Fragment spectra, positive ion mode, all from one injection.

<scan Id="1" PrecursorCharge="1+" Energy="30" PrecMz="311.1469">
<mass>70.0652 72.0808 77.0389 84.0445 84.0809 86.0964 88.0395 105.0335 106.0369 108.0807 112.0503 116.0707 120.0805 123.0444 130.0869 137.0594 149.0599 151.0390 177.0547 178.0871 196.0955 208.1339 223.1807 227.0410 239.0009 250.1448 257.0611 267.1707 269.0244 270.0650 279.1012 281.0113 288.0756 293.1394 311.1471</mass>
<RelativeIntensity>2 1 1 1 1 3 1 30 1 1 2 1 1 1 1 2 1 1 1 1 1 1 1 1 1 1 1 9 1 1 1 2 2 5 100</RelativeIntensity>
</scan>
Fragments with one fitting formula: 112.0503 C4H6N3O+, 86.0964 C5H12N+, 70.0652 C4H8N+. It comes off at 156 s.

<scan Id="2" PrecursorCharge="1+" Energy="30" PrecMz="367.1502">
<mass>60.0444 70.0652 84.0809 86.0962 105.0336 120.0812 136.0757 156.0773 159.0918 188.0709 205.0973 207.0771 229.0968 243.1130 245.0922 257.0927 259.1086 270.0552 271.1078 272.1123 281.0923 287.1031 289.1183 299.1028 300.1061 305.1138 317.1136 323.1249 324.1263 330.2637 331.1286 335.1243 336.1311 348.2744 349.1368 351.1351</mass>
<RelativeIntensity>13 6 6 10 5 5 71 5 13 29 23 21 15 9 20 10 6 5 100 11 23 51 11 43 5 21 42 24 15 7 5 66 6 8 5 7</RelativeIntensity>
<assignment>"C2H6NO+" "C4H8N+" "C5H10N+" "C5H12N+" "C7H5O+" "C8H10N+" "C8H10NO+" "" "C10H11N2+" "C11H10NO2+ (loss of C6H13NO5)" "C11H13N2O2+ (loss of C6H10O5)" "C10H11N2O3+ (loss of C7H12O4)" "C13H13N2O2+ (loss of C4H10O5)" "C14H15N2O2+ (loss of C3H8O5)" "C13H13N2O3+ (loss of C4H10O4)" "C14H13N2O3+ (loss of C3H10O4)" "C14H15N2O3+ (loss of C3H8O4)" "" "C15H15N2O3+ (loss of C2H8O4)" "" "C16H13N2O3+ (loss of CH10O4)" "C15H15N2O4+ (loss of C2H8O3)" "C15H17N2O4+ (loss of C2H6O3)" "C16H15N2O4+ (loss of CH8O3)" "" "C15H17N2O5+ (loss of C2H6O2)" "C16H17N2O5+ (loss of CH6O2)" "C15H19N2O6+ (loss of C2H4O)" "" "" "C17H19N2O5+ (loss of 2 H2O)" "C16H19N2O6+ (loss of CH4O)" "" "" "" ""</assignment>
</scan>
Likely formula C17H22N2O7 ([M+H]+, ion C17H23N2O7+). Estimated probability 0.76. It comes off at 156 s.

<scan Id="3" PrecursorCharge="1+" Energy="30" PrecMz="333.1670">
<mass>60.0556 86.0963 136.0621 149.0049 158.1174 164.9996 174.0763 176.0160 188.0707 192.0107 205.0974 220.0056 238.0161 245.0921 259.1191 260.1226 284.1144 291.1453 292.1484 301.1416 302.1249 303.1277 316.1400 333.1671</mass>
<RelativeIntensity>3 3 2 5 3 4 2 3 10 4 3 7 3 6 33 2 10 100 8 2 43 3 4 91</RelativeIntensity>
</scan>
Formula candidates: C15H29N2O2S2+ (56% of fragment height). Precursor loses CH5N to 302.1249. It comes off at 157 s.

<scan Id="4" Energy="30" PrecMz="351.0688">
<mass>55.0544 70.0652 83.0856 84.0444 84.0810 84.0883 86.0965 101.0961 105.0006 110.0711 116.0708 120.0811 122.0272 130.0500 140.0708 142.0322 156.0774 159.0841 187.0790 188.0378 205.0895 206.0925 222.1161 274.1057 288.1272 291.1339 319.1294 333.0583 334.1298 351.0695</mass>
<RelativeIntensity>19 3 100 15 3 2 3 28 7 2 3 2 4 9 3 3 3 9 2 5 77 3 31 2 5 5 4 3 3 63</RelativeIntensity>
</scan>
Fragments with one fitting formula: 130.0500 C5H8NO3+, 101.0961 C6H13O+, 84.0444 C4H6NO+, 83.0856 C6H11+, 55.0544 C4H7+. The spectrum may be mixed. It comes off at 157 s.

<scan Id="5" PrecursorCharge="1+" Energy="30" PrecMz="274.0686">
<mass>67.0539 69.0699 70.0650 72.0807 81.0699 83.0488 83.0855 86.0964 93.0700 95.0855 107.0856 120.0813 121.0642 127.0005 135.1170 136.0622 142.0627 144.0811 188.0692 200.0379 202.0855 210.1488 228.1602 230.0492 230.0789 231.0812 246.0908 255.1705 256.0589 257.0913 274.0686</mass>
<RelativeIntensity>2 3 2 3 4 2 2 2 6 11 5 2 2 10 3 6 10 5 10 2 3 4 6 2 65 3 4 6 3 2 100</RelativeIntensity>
<assignment>"" "" "" "" "C6H9+ (loss of C6H4NNaO5)" "" "" "" "C7H9+ (loss of C5H4NNaO5)" "C7H11+ (loss of C5H2NNaO5)" "C8H11+ (loss of C4H2NNaO5)" "" "" "C3H4NaO4+ (loss of C9H9NO)" "" "" "C8H9NNa+ (loss of C4H4O5)" "C10H10N+ (loss of C2H3NaO5)" "C9H11NNaO2+ (loss of C3H2O3)" "" "" "" "" "" "C11H13NNaO3+ (loss of CO2)" "" "" "" "" "" "precursor"</assignment>
</scan>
Tentatively n-carboxyacetyl-d-phenylalanine, O=C(O)CC(=O)NC(Cc1ccccc1)C(=O)O or a related isomer (C12H13NO5, [M+Na]+). Estimated probability 0.50. It comes off at 158 s.
Possible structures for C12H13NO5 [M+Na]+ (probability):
n-carboxyacetyl-d-phenylalanine, O=C(O)CC(=O)NC(Cc1ccccc1)C(=O)O, p=0.40
not listed, p=0.60

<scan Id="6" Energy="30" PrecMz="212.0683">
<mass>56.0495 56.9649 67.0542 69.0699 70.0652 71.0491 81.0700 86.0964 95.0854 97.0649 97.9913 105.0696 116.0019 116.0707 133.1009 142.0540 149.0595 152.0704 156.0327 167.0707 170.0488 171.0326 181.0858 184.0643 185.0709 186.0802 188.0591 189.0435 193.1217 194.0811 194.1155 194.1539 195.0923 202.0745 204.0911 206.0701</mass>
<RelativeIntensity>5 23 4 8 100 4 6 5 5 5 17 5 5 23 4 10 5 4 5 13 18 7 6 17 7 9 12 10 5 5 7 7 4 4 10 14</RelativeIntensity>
<assignment>"C3H6N+ (loss of C5H9KO3)" "" "" "C5H9+ (loss of C3H6KNO3)" "C4H8N+ (loss of C4H7KO3)" "C4H7O+ (loss of C4H8KNO2)" "C6H9+ (loss of C2H6KNO3)" "C5H12N+ (loss of C3H3KO3)" "C7H11+ (loss of CH4KNO3)" "C6H9O+ (loss of C2H6KNO2)" "" "C8H9+ (loss of H6KNO3)" "" "C5H10NO2+ (loss of C3H5KO)" "" "" "" "" "" "" "" "" "" "" "" "" "" "" "" "" "" "" "" "" "" ""</assignment>
</scan>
Ion formula probably C8H15KNO3+. Another ion of the same compound would help confirm this. Estimated probability 0.87. It comes off at 158 s.

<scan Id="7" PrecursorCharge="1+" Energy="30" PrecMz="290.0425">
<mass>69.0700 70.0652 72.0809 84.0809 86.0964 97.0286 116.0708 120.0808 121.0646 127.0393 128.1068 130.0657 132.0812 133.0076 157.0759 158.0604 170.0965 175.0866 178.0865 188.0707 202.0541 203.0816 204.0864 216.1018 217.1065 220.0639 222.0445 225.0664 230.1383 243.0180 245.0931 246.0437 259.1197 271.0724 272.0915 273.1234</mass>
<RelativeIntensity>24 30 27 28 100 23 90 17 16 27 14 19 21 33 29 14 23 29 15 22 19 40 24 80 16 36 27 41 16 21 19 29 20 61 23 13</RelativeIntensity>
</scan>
Composition C12H13KNO5+; not identified further. Another ion of the same compound would help confirm this. It comes off at 159 s.

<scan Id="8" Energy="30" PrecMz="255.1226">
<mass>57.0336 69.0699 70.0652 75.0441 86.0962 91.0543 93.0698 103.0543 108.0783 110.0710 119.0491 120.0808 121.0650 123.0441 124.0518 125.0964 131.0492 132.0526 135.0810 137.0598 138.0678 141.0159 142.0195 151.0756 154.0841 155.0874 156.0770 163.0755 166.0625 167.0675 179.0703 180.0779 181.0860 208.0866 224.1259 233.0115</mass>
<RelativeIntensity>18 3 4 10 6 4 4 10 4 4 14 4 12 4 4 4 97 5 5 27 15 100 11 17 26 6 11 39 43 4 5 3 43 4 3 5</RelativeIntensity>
<assignment>"C3H5O+ (loss of C10H14O4)" "" "" "C3H7O2+ (loss of C10H12O3)" "" "C7H7+ (loss of C6H12O5)" "" "C8H7+ (loss of C5H12O5)" "" "" "C8H7O+ (loss of C5H12O4)" "" "C8H9O+ (loss of C5H10O4)" "C7H7O2+ (loss of C6H12O3)" "" "C8H13O+ (loss of C5H6O4)" "C9H7O+ (loss of C4H12O4)" "" "C9H11O+ (loss of C4H8O4)" "C8H9O2+ (loss of C5H10O3)" "C8H10O2+•" "" "" "C9H11O2+ (loss of C4H8O3)" "" "" "" "C10H11O2+ (loss of C3H8O3)" "C9H10O3+•" "" "C10H11O3+ (loss of C3H8O2)" "" "C10H13O3+ (loss of C3H6O2)" "" "" ""</assignment>
</scan>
Likely formula C13H18O5 ([M+H]+, ion C13H19O5+). Estimated probability 0.96. It comes off at 160 s.

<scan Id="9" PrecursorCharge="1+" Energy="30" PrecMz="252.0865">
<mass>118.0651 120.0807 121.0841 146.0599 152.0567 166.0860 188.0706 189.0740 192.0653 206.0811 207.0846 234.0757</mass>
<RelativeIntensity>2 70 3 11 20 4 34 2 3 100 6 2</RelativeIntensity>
<assignment>"" "C8H10N+ phenylalanine immonium" "" "C9H8NO+ (loss of C3H6O4)" "" "C9H12NO2+ (loss of C3H2O3)" "C11H10NO2+ (loss of CH2O2 + H2O)" "" "" "C11H12NO3+ (loss of CH2O2)" "" ""</assignment>
</scan>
Likely n-carboxyacetyl-d-phenylalanine, O=C(O)CC(=O)NC(Cc1ccccc1)C(=O)O (C12H13NO5, [M+H]+). Estimated probability 0.74. It comes off at 161 s.
Possible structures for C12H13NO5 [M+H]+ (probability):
n-carboxyacetyl-d-phenylalanine, O=C(O)CC(=O)NC(Cc1ccccc1)C(=O)O, p=0.74
not listed, p=0.26

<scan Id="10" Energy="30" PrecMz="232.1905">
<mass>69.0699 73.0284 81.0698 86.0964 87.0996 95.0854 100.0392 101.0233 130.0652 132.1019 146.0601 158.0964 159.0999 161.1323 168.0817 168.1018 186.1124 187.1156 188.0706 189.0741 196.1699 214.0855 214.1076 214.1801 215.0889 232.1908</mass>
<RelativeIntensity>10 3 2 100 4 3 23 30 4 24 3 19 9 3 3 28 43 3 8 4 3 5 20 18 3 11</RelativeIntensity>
<assignment>"C5H9+ (loss of C7H17NO3)" "" "" "C5H12N+ (loss of C7H14O3)" "" "" "C4H6NO2+ (loss of C8H20O)" "C4H5O3+ (loss of C8H21N)" "" "C6H14NO2+ (loss of C6H12O)" "" "" "" "" "" "" "" "" "" "" "" "" "" "C12H24NO2+ (loss of H2O)" "" "precursor"</assignment>
</scan>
Likely formula C12H25NO3 ([M+H]+, ion C12H26NO3+). Estimated probability 0.89. The spectrum may be mixed. It comes off at 161 s.

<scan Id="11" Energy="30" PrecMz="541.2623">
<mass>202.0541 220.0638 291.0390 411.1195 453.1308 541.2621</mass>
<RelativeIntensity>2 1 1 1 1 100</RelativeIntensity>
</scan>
Composition C22H46KO12+; not identified further. Another ion of the same compound would help confirm this. It comes off at 161 s.

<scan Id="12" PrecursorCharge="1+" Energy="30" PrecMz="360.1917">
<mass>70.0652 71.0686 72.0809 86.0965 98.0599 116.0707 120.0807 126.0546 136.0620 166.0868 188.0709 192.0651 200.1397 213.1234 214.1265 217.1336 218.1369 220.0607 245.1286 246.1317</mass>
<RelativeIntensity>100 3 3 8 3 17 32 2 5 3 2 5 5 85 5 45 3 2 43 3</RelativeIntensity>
<assignment>"C4H8N+" "" "" "C5H12N+" "" "C5H10NO2+" "C8H10N+" "" "" "" "" "C10H10NO3+ (loss of C9H16N2O)" "C9H18N3O2+ (loss of C10H8O2)" "C10H17N2O3+ (loss of C9H9NO)" "" "C13H17N2O+ (loss of C6H9NO3)" "" "" "C14H17N2O2+ (loss of C5H9NO2)" ""</assignment>
</scan>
Likely Phe-Pro-Pro, NC(Cc1ccccc1)C(=O)N1CCCC1C(=O)N1CCCC1C(=O)O or a close isomer (C19H25N3O4, [M+H]+). Class: Polypeptides. Estimated probability 0.74. It comes off at 161 s.
Possible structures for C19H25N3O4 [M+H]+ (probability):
Phe-Pro-Pro, NC(Cc1ccccc1)C(=O)N1CCCC1C(=O)N1CCCC1C(=O)O, p=0.74
not listed, p=0.26

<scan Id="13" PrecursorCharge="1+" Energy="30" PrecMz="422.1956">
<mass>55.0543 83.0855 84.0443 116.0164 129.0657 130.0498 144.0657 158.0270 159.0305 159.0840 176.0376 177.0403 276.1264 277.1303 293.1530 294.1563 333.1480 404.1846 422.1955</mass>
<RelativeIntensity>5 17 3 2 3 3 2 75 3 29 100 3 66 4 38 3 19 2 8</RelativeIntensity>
<assignment>"C4H7+" "C6H11+" "" "" "" "" "" "C6H8NO2S+" "" "C8H15OS+" "C6H10NO3S+" "" "C12H22NO4S+ (loss of C5H10N2O3)" "" "C12H25N2O4S+ (loss of C5H7NO3)" "" "C14H25N2O5S+ (loss of C3H7NO2)" "" "precursor"</assignment>
</scan>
Likely formula C17H31N3O7S ([M+H]+, ion C17H32N3O7S+). Estimated probability 0.73. It comes off at 161 s.

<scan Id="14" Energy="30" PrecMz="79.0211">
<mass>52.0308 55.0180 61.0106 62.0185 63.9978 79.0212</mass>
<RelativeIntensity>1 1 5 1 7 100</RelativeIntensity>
<assignment>"" "" "C2H5S+ (loss of H2O)" "" "" "precursor"</assignment>
</scan>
[M+H]+ of C2H6OS; best candidate, uncertain: Dimethyl sulfoxide, C[S+](C)[O-]. Estimated probability 0.55. It comes off at 162 s.
Possible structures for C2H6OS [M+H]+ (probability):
Dimethyl sulfoxide, C[S+](C)[O-], p=0.55
not listed, p=0.45

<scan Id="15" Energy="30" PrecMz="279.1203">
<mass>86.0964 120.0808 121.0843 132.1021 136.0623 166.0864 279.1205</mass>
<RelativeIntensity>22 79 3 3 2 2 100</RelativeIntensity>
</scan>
Fragments with one fitting formula: 120.0808 C8H10N+, 86.0964 C5H12N+. Possible markers: 120.0808 (phenylalanine immonium), 86.0964 (leucine or isoleucine immonium). It comes off at 162 s.

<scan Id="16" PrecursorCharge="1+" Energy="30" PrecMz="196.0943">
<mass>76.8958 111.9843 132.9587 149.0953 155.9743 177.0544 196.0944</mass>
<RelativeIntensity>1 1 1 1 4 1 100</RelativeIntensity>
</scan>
Composition C8H15NNaO3+; not identified further. Another ion of the same compound would help confirm this. It comes off at 163 s.

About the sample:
Source: Medicago sativa (alfalfa silage)
Acquired on: Thermo Orbitrap Exploris 120
Study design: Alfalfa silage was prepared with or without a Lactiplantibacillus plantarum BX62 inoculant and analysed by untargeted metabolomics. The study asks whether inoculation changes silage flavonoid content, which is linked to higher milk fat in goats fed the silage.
Material: alfalfa silage
Method: positive mode
Treatment: no inoculation (water spray control)
Sample metadata: chromatography: Reversed phase; Phenomenex Kinetex HILIC (50 x 2.1 mm, 2.6 μm); sample source: CK Silage
Dataset: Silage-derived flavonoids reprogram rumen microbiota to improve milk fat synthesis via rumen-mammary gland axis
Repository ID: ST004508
